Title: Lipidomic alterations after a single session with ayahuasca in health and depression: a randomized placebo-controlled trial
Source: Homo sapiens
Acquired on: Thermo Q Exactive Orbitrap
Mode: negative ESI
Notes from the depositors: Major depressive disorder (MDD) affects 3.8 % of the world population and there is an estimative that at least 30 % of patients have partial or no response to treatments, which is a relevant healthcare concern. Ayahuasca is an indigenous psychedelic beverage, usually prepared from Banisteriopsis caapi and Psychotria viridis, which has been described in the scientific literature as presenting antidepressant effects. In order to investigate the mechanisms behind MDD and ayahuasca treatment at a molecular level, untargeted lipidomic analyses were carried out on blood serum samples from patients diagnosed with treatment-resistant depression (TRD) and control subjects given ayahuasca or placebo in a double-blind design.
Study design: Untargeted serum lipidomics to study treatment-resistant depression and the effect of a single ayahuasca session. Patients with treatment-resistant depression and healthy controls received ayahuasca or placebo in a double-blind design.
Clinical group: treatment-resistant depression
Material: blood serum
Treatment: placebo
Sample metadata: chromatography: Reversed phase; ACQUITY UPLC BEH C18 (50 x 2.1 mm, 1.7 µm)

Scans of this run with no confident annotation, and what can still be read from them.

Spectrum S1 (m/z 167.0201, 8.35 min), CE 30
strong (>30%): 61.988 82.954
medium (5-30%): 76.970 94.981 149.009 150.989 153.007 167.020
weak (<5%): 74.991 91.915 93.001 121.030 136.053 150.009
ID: Probably not a sample metabolite as such: magnesium adduct ion, MgC3H10NO3Cl-.

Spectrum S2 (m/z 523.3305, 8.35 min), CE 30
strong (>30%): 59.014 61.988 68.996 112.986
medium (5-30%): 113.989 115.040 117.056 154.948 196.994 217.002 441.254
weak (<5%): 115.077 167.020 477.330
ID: By mass alone: 117.056 C5H9O3-, 115.040 C5H7O3-, 59.014 C2H3O2-.

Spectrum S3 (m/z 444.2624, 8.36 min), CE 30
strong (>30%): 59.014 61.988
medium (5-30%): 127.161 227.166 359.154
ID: By mass alone: 59.014 C2H3O2-.
